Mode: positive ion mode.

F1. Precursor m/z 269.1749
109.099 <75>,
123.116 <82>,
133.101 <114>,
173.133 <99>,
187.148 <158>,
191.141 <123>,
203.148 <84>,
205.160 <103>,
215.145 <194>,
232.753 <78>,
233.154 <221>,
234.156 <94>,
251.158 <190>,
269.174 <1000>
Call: Composition C15H25O4+; not identified further. Elutes at 141 s.

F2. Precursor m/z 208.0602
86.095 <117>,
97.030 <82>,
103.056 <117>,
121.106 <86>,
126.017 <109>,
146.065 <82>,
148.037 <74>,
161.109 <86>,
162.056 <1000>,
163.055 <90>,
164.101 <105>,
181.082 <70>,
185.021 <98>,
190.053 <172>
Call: Composition C10H10NO4+; not identified further. A better scan would help confirm this. Elutes at 42 s.

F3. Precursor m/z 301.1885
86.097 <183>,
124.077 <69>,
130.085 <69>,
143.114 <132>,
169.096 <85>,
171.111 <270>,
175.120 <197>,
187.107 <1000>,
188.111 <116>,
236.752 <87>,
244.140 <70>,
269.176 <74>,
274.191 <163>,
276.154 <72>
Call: Small ions: 169.096 C8H13N2O2+. No formula scored well. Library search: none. Elutes at 133 s.

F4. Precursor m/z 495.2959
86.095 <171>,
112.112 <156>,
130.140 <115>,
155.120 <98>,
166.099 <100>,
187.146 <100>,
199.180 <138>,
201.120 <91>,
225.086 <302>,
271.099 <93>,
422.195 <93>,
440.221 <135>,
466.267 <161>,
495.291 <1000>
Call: Small ions: 112.112 C7H14N+. No formula scored well. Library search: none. Elutes at 146 s.

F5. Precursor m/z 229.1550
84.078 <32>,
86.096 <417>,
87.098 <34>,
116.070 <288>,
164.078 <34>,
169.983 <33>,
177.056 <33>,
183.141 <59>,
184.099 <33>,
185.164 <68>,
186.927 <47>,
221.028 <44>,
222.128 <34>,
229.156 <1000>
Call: Losses from the precursor: CO2 to 185.164. Small ions: 116.070 C5H10NO2+, 86.096 C5H12N+. Possible markers: 86.096 (leucine or isoleucine immonium). Candidate ion formulas, none certain: C11H21N2O3+ 0.18. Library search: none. Elutes at 46 s.

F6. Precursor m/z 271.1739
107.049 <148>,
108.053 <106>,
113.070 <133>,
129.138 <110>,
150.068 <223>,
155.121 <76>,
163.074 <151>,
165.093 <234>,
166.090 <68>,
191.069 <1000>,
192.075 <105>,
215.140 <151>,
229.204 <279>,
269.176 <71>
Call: Small ions: 129.138 C7H17N2+. No formula scored well. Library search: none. Elutes at 143 s.

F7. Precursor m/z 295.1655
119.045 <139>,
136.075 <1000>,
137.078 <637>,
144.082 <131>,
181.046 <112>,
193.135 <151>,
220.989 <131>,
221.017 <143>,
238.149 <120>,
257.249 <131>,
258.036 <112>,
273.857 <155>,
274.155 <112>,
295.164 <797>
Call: [M+H]+ of C15H22N2O4; a weak lead is H-Tyr-Ile-OH, CCC(C)C(NC(=O)C(N)Cc1ccc(O)cc1)C(=O)O or something close to it. Elutes at 119 s.

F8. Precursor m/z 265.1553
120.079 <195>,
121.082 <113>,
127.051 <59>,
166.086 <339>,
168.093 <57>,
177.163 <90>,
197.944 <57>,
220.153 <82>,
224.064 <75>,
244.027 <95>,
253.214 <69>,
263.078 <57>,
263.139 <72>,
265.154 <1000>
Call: Best ion formula, uncertain: C14H21N2O3+. A better scan would help confirm this. Elutes at 121 s.

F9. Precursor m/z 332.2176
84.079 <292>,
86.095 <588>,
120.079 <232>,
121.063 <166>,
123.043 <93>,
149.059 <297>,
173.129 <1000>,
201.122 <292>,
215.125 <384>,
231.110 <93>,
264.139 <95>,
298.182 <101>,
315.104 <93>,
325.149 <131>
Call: Composition C15H30N3O5+; not identified further. A better scan would help confirm this. (p = 0.90). Elutes at 148 s.
Structure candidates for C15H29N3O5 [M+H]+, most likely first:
  Thr-Val-Leu, CC(C)CC(NC(=O)C(NC(=O)C(N)C(C)O)C(C)C)C(=O)O 0.08
  Ser-Ile-Ile, CCC(C)C(NC(=O)C(NC(=O)C(N)CO)C(C)CC)C(=O)O 0.04
  something else 0.88
Annotated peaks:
  201.122 C9H17N2O3+ loss of C6H13NO2
  149.059 C9H9O2+ loss of C6H21N3O3
  123.043 C7H7O2+
  121.063 C6H7N3+•
  120.079 C8H10N+
  86.095 C5H12N+

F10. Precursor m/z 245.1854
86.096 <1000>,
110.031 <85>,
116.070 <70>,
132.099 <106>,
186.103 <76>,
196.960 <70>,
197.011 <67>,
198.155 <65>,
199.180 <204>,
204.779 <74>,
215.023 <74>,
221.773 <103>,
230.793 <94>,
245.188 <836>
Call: Losses from the precursor: CH2O2 to 199.180. Small ions: 116.070 C5H10NO2+, 86.096 C5H12N+. Possible markers: 86.096 (leucine or isoleucine immonium). Candidate ion formulas, none certain: C12H25N2O3+ 0.17. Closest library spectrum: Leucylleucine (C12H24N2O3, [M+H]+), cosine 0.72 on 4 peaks; too weak to name it. Elutes at 130 s.

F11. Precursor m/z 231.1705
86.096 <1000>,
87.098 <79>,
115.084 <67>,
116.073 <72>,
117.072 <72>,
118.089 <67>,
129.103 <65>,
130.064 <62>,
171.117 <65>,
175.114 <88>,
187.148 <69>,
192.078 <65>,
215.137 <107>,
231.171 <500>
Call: Small ions: 86.096 C5H12N+. Possible markers: 86.096 (leucine or isoleucine immonium). No formula scored well. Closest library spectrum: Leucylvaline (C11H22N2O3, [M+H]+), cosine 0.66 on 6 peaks; too weak to name it. Elutes at 41 s.

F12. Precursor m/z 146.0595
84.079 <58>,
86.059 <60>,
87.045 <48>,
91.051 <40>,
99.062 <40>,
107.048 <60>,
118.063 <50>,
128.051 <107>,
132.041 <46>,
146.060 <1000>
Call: Best ion formula, uncertain: C9H8NO+. A better scan would help confirm this. Elutes at 140 s.

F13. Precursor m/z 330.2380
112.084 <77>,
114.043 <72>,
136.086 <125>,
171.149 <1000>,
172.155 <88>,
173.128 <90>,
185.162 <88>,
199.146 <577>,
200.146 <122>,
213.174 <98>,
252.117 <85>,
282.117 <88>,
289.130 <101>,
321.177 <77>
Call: Best ion formula, uncertain: C16H32N3O4+. A better scan would help confirm this. (p = 0.87). Elutes at 146 s.
Structure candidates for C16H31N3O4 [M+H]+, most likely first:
  Ile-Val-Val, CCC(C)C(N)C(=O)NC(C(=O)NC(C(=O)O)C(C)C)C(C)C 0.32
  Leu-Val-Val, CC(C)CC(N)C(=O)NC(C(=O)NC(C(=O)O)C(C)C)C(C)C 0.07
  Val-Ile-Val, CCC(C)C(NC(=O)C(N)C(C)C)C(=O)NC(C(=O)O)C(C)C 0.07
  Val-Leu-Val, CC(C)CC(NC(=O)C(N)C(C)C)C(=O)NC(C(=O)O)C(C)C 0.03
  something else 0.51
Annotated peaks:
  173.128 C8H17N2O2+ loss of C8H15NO2
  171.149 C9H19N2O+ loss of C7H13NO3
  136.086 C7H10N3+ loss of C9H22O4

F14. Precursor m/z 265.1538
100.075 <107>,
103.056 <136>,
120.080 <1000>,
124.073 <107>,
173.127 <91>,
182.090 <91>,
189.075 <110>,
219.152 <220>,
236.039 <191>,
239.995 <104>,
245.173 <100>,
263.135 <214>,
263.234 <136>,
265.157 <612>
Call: Small ions: 120.080 C8H10N+, 100.075 C5H10NO+. Possible markers: 120.080 (phenylalanine immonium). No formula scored well. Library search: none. Elutes at 93 s.

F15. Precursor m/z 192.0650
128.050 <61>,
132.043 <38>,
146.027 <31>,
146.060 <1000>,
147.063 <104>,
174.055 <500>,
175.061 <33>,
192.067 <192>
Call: Likely (2-oxo-2,3-dihydro-1H-indol-3-yl)acetic acid, O=C(O)CC1C(O)=Nc2ccccc21 (C10H9NO3, [M+H]+). Likely class: Indoles and derivatives. (p = 0.78). Elutes at 139 s.
Structure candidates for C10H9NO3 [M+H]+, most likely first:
  (2-oxo-2,3-dihydro-1H-indol-3-yl)acetic acid, O=C(O)CC1C(O)=Nc2ccccc21 0.78
  4-hydroxy-1,2-dihydroquinoline-2-carboxylic acid, O=C(O)C1C=C(O)c2ccccc2N1 0.03
  something else 0.19
Annotated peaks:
  192.067 C10H10NO3+ precursor
  174.055 C10H8NO2+ loss of H2O
  146.060 C9H8NO+ loss of CH2O2
  128.050 C9H6N+ loss of CH2O2 + H2O

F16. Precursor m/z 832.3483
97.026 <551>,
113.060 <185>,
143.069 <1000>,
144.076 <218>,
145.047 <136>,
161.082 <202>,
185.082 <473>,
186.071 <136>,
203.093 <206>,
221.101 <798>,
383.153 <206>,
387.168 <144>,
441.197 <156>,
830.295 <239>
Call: Small ions: 161.082 C8H9N4+, 144.076 C5H10N3O2+. No formula scored well. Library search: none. Elutes at 135 s.

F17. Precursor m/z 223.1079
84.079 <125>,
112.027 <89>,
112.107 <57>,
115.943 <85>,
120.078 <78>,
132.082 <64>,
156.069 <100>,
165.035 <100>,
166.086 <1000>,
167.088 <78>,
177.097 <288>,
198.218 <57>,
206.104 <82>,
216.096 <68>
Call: [M+H]+ of C11H14N2O3; a weak lead is Glycyl-phenylalanine, NCC(=O)NC(Cc1ccccc1)C(=O)O or something close to it. Likely class: Carboxylic acids and derivatives. (p = 0.57). Elutes at 53 s.
Structure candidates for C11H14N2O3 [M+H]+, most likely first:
  Glycyl-phenylalanine, NCC(=O)NC(Cc1ccccc1)C(=O)O 0.33
  something else 0.67
Annotated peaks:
  166.086 C9H12NO2+ loss of C2H3NO

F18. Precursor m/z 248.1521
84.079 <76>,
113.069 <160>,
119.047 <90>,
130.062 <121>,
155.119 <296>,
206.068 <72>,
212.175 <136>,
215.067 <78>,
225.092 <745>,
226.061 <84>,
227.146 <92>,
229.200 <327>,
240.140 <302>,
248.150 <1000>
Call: Losses from the precursor: HCl to 212.175. No formula scored well. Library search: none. Elutes at 146 s.

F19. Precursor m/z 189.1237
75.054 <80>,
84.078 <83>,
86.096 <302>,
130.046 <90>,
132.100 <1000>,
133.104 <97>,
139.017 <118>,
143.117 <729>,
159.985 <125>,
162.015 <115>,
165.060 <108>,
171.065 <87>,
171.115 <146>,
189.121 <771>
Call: Composition C8H17N2O3+; not identified further. A better scan would help confirm this. Elutes at 37 s.

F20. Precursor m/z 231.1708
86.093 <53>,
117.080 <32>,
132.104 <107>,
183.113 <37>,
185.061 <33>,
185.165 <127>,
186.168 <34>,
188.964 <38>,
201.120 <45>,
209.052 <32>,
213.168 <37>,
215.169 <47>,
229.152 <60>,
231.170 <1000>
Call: Best ion formula, uncertain: C11H23N2O3+. Elutes at 70 s.

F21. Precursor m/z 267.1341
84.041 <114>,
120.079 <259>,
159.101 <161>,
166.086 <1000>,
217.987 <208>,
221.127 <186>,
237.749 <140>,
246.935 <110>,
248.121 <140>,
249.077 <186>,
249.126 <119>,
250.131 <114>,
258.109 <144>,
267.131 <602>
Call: Losses from the precursor: CH2O2 to 221.127. Candidate ion formulas, none certain: C13H19N2O4+ 0.53. If right, neutral C13H18N2O4, [M+H]+. Assuming C13H19N2O4+: fragments: 221.127 C12H17N2O2+, 166.086 C9H12NO2+, 159.101 C8H15O3+, 120.079 C8H10N+. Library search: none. Elutes at 56 s.

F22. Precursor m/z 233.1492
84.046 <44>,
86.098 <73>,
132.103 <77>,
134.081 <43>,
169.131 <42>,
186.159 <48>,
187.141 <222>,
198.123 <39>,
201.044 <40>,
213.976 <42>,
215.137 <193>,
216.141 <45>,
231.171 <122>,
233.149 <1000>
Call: Composition C10H21N2O4+; not identified further. A better scan would help confirm this. Elutes at 40 s.

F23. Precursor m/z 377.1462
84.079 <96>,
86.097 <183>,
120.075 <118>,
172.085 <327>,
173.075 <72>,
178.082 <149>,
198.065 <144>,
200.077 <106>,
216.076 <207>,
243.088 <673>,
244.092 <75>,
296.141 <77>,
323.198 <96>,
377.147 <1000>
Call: Small ions: 86.097 C5H12N+. Possible markers: 86.097 (leucine or isoleucine immonium). No formula scored well. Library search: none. Elutes at 143 s.

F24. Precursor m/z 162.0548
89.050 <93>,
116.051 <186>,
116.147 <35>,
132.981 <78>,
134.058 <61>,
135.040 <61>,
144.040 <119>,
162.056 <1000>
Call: Composition C9H8NO2+; not identified further. Possibly formed in the source. Elutes at 91 s.

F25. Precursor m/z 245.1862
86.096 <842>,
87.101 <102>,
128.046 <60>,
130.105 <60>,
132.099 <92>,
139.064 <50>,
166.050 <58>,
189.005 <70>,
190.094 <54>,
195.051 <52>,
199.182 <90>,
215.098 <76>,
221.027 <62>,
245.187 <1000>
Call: Small ions: 86.096 C5H12N+. Possible markers: 86.096 (leucine or isoleucine immonium). Candidate ion formulas, none certain: C12H25N2O3+ 0.10. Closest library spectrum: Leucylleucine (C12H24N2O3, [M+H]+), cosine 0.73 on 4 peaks; too weak to name it. Elutes at 99 s.

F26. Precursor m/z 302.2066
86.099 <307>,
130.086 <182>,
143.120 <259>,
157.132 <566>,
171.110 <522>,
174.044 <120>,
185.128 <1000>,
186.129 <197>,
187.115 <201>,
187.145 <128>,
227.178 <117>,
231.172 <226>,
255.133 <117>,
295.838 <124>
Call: Composition C14H28N3O4+; not identified further. A better scan would help confirm this. Elutes at 135 s.

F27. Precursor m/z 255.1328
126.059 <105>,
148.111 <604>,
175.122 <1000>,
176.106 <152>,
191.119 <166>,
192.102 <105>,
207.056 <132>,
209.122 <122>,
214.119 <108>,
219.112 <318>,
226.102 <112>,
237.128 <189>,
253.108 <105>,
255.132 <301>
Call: [M+H]+ of C12H18N2O4; best candidate, uncertain: pyrraline, NC(CCCCn1c(C=O)ccc1CO)C(=O)O. Likely class: Carboxylic acids and derivatives. A better scan would help confirm this. (p = 0.61). Elutes at 39 s.
Structure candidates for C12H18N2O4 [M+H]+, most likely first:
  pyrraline, NC(CCCCn1c(C=O)ccc1CO)C(=O)O 0.61
  something else 0.39
Annotated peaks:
  255.132 C12H19N2O4+ precursor
  219.112 C12H15N2O2+ loss of 2 H2O
  192.102 C11H14NO2+ loss of CH5NO2
  176.106 C11H14NO+ loss of CH5NO3
  175.122 C11H15N2+ loss of CH4O4
  148.111 C10H14N+ loss of C2H5NO4

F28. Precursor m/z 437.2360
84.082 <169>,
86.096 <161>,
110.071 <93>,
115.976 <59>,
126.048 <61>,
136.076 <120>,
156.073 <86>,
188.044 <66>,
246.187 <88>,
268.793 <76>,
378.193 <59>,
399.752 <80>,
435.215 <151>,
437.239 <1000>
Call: Small ions: 86.096 C5H12N+. Possible markers: 86.096 (leucine or isoleucine immonium). No formula scored well. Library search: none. Elutes at 147 s.

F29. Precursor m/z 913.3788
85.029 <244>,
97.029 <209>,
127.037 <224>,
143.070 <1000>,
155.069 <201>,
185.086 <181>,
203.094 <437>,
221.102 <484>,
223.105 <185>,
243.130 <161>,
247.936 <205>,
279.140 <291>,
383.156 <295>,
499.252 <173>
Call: Small ions: 143.070 C7H11O3+. No formula scored well. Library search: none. Elutes at 136 s.

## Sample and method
Sample origin: Homo sapiens
MS platform: maXis
Clinical group: liver cirrhosis
Method: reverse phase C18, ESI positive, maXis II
Material: feces
Extract: methanol-water (1:1)
Data set: twin study
Repository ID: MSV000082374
